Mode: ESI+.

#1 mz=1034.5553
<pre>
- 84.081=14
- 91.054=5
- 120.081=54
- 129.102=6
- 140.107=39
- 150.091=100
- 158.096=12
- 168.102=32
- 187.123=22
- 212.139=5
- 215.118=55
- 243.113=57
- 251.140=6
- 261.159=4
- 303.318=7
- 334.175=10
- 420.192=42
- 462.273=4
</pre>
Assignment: Low-mass fragments fit 150.091 C9H12NO+, 140.107 C8H14NO+, 120.081 C8H10N+, 84.081 C5H10N+. Possible markers: 120.081 (phenylalanine immonium). It comes off at 7.0 min.

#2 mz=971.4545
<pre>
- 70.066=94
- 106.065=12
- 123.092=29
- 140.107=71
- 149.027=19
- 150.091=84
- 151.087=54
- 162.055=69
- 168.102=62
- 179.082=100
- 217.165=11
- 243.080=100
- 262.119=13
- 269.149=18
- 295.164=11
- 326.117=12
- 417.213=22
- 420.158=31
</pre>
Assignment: Low-mass fragments fit 151.087 C8H11N2O+, 150.091 C9H12NO+, 140.107 C8H14NO+, 123.092 C7H11N2+, 106.065 C7H8N+, 70.066 C4H8N+. Possible markers: 70.066 (proline immonium). It comes off at 7.4 min.

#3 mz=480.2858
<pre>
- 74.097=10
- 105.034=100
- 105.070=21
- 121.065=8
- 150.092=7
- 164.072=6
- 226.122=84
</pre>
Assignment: Low-mass fragments fit 150.092 C9H12NO+, 121.065 C8H9O+, 105.070 C8H9+, 74.097 C4H12N+. It comes off at 7.1 min.

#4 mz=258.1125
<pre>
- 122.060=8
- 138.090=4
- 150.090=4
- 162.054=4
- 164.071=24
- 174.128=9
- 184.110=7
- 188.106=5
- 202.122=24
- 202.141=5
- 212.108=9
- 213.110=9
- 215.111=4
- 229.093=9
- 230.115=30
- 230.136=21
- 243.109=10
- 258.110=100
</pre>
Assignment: Precursor loses CH2O2 to 212.108. Low-mass fragments fit 174.128 C12H16N+. It comes off at 7.4 min.

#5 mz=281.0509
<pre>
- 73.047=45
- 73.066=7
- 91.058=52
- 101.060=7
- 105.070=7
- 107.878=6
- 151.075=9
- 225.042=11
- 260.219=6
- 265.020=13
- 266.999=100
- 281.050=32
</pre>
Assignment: Reads as siloxane background ion. (p = 0.95). It comes off at 7.3 min.

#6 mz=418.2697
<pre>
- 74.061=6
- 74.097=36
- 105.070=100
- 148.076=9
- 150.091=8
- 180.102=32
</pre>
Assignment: Low-mass fragments fit 105.070 C8H9+, 74.097 C4H12N+, 74.061 C3H8NO+. It comes off at 7.2 min.

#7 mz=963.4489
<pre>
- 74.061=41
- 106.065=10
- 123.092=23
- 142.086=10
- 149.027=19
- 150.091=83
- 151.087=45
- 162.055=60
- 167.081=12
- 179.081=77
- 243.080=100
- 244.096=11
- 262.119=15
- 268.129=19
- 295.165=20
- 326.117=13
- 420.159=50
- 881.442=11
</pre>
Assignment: Low-mass fragments fit 151.087 C8H11N2O+, 150.091 C9H12NO+, 123.092 C7H11N2+, 106.065 C7H8N+, 74.061 C3H8NO+. It comes off at 7.0 min.

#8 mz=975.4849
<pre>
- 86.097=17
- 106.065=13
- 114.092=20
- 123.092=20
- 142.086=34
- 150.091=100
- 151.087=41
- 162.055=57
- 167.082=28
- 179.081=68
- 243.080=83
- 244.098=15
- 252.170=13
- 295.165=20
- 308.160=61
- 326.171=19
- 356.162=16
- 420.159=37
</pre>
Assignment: Low-mass fragments fit 167.082 C8H11N2O2+, 151.087 C8H11N2O+, 150.091 C9H12NO+, 142.086 C7H12NO2+, 123.092 C7H11N2+, 114.092 C6H12NO+, 106.065 C7H8N+, 86.097 C5H12N+. Possible markers: 86.097 (leucine or isoleucine immonium). It comes off at 7.2 min.

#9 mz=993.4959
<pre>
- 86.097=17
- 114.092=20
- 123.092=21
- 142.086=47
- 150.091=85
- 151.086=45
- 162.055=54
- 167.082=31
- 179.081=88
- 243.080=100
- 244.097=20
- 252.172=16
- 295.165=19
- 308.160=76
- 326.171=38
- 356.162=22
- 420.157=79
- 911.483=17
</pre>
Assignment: Low-mass fragments fit 167.082 C8H11N2O2+, 142.086 C7H12NO2+, 123.092 C7H11N2+, 114.092 C6H12NO+, 86.097 C5H12N+. Possible markers: 86.097 (leucine or isoleucine immonium). It comes off at 7.2 min.

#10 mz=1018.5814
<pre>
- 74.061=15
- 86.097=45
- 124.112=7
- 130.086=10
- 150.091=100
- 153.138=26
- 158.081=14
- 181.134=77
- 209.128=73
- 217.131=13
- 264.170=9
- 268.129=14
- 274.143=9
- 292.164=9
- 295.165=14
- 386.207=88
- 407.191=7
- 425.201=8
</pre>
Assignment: Low-mass fragments fit 158.081 C7H12NO3+, 150.091 C9H12NO+, 130.086 C6H12NO2+, 124.112 C8H14N+, 86.097 C5H12N+, 74.061 C3H8NO+. Possible markers: 86.097 (leucine or isoleucine immonium). It comes off at 7.3 min.

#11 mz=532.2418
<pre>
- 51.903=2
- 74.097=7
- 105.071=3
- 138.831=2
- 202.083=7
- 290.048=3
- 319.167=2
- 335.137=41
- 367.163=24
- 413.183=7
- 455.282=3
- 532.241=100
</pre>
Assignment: Low-mass fragments fit 105.071 C8H9+, 74.097 C4H12N+. It comes off at 7.1 min.

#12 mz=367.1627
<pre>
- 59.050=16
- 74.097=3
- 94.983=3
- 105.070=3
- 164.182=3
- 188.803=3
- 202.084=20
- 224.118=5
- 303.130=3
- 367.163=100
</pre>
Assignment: Low-mass fragments fit 105.070 C8H9+, 74.097 C4H12N+. It comes off at 7.2 min.

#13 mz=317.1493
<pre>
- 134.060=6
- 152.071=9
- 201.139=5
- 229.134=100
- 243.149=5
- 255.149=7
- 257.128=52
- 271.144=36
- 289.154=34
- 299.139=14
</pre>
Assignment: C17H21N2O4+; most likely C17H20N2O4 as [M+H]+. No structure assigned. (p = 0.86). It comes off at 7.3 min.
Candidates for C17H20N2O4 [M+H]+, with the chance of each: CCC1=C(C)C(=O)NC1=Cc1[nH]c(C=O)c(CCC(=O)O)c1C (in silico) (0.11) | CCC1=C(C)C(=Cc2[nH]c(C=O)c(CCC(=O)O)c2C)NC1=O (in silico) (0.05) | none of these (0.84)
Peaks: 134.060: C8H8NO+ | 152.071: C8H10NO2+ | 201.139: C13H17N2+ | 229.134: C14H17N2O+ | 243.149: C15H19N2O+ | 257.128: C15H17N2O2+ | 271.144: C16H19N2O2+ | 289.154: C16H21N2O3+ | 299.139: C17H19N2O3+

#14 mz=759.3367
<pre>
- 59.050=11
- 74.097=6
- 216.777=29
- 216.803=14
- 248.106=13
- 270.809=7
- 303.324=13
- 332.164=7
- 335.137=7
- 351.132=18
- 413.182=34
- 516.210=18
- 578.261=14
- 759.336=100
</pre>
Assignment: Low-mass fragments fit 74.097 C4H12N+, 59.050 C3H7O+. It comes off at 7.1 min.

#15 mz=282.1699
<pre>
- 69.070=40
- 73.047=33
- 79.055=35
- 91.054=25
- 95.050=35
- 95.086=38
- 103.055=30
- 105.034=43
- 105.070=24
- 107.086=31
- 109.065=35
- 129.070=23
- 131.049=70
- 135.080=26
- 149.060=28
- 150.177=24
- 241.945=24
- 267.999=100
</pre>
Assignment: Composition C15H24NO4+; not identified further. (p = 0.98). It comes off at 7.3 min.
Peaks: 69.070: C5H9+ | 79.055: C6H7+ | 91.054: C7H7+ | 95.050: C6H7O+ | 95.086: C7H11+ | 103.055: C8H7+ | 105.034: C7H5O+ | 105.070: C8H9+ | 107.086: C8H11+ | 109.065: C7H9O+ | 129.070: C10H9+ | 131.049: C9H7O+ | 135.080: C9H11O+ | 149.060: C9H9O2+

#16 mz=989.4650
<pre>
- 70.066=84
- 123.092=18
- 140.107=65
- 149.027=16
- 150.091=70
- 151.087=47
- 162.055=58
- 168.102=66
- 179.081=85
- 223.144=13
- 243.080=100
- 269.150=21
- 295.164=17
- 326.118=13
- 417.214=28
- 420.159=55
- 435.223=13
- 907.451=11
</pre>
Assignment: Low-mass fragments fit 151.087 C8H11N2O+, 150.091 C9H12NO+, 140.107 C8H14NO+, 123.092 C7H11N2+, 70.066 C4H8N+. Possible markers: 70.066 (proline immonium). It comes off at 7.3 min.

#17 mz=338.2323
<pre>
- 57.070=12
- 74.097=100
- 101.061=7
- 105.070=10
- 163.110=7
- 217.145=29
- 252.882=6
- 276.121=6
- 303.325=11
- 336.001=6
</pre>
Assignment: Tentative composition C19H32NO4+. (p = 0.89). It comes off at 7.4 min.
Peaks: 57.070: C4H9+ | 74.097: C4H12N+ | 101.061: C5H9O2+ | 105.070: C8H9+

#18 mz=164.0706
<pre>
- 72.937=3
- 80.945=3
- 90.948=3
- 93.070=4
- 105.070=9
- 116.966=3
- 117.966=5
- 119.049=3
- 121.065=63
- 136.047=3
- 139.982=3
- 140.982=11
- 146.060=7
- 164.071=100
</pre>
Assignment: C9H10NO2+; most likely C9H9NO2 as [M+H]+. No structure assigned. (p = 0.72). It comes off at 7.0 min.
Peaks: 93.070: C7H9+ | 105.070: C8H9+ | 119.049: C8H7O+ | 121.065: C8H9O+ | 146.060: C9H8NO+ | 164.071: precursor

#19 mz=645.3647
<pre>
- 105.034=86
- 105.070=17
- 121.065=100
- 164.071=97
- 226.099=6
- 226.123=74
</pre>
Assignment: Low-mass fragments fit 121.065 C8H9O+, 105.070 C8H9+. It comes off at 7.1 min.

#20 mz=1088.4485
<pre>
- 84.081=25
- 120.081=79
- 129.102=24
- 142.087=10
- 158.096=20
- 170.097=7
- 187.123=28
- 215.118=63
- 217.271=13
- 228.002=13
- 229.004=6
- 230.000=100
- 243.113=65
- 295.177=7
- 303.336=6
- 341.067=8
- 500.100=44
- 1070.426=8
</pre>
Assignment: Low-mass fragments fit 170.097 C12H12N+, 158.096 C11H12N+, 142.087 C7H12NO2+, 129.102 C6H13N2O+, 120.081 C8H10N+, 84.081 C5H10N+. Possible markers: 120.081 (phenylalanine immonium), 84.081 (lysine or pipecolate immonium). It comes off at 7.2 min.

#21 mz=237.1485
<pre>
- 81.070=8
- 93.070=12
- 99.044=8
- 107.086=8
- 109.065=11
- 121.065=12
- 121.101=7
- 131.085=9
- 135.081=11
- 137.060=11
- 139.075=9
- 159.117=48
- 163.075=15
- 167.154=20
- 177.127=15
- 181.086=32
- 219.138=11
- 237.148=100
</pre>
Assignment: C14H21O3+; most likely C14H20O3 as [M+H]+. No structure assigned. (p = 0.88). It comes off at 7.1 min.
Peaks: 81.070: C6H9+ | 93.070: C7H9+ | 99.044: C5H7O2+ | 107.086: C8H11+ | 109.065: C7H9O+ | 121.065: C8H9O+ | 121.101: C9H13+ | 131.085: C10H11+ | 135.081: C9H11O+ | 137.060: C8H9O2+ | 139.075: C8H11O2+ | 159.117: C12H15+ | 163.075: C10H11O2+ | 177.127: C12H17O+ | 181.086: C10H13O3+ | 219.138: C14H19O2+ | 237.148: precursor

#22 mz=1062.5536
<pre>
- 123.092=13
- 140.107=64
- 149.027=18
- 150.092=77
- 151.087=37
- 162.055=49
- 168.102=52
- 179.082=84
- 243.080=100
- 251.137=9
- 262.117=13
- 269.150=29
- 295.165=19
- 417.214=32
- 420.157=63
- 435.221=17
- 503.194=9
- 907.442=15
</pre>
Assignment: Low-mass fragments fit 151.087 C8H11N2O+, 150.092 C9H12NO+, 140.107 C8H14NO+, 123.092 C7H11N2+. It comes off at 7.4 min.

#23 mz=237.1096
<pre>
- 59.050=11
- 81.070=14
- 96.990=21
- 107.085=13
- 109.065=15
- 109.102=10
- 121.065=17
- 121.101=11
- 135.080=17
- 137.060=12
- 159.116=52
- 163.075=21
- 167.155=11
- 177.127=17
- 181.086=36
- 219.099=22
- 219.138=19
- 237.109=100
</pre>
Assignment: Tentative composition C11H18NaO4+. The call may need more than this one scan. (p = 0.67). It comes off at 7.0 min.
Peaks: 59.050: C3H7O+ | 81.070: C6H9+ | 96.990: C2H2NaO3+ | 107.085: C8H11+ | 109.065: C7H9O+ | 109.102: C8H13+ | 121.065: C8H9O+ | 121.101: C9H13+ | 135.080: C9H11O+ | 137.060: C8H9O2+ | 163.075: C10H11O2+ | 181.086: C10H13O3+ | 219.099: C11H16NaO3+ | 237.109: precursor

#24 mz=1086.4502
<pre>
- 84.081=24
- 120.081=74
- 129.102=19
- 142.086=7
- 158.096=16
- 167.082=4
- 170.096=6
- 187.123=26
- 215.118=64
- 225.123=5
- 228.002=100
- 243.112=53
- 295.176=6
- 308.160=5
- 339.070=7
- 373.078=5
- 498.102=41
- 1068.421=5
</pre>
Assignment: Low-mass fragments fit 170.096 C12H12N+, 142.086 C7H12NO2+, 129.102 C6H13N2O+, 120.081 C8H10N+, 84.081 C5H10N+. Possible markers: 120.081 (phenylalanine immonium), 84.081 (lysine or pipecolate immonium). It comes off at 7.2 min.

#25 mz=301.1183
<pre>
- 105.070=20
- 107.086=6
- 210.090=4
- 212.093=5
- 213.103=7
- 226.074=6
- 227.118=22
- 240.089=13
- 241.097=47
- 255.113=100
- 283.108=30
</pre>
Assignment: C16H17N2O4+; most likely C16H16N2O4 as [M+H]+. No structure assigned. (p = 0.83). It comes off at 7.0 min.
Candidates for C16H16N2O4 [M+H]+, with the chance of each: C=CC1=C(C)C(=CC2=C(C)C(=CCC(=O)O)C(=O)N2)NC1=O (in silico) (0.05) | C=CC1=C(C)C(=O)NC1=CC1=C(C)C(=CCC(=O)O)C(=O)N1 (in silico) (0.05) | none of these (0.90)
Peaks: 105.070: C8H9+ | 107.086: C8H11+ | 213.103: C13H13N2O+ | 227.118: C14H15N2O+ | 240.089: C14H12N2O2+• | 241.097: C14H13N2O2+ | 255.113: C15H15N2O2+ | 283.108: C16H15N2O3+

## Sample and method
Sample origin: Rivularia sp.
Instrument: Q Exactive HF
Material: cyanobacterial biofilm crude extract
Title: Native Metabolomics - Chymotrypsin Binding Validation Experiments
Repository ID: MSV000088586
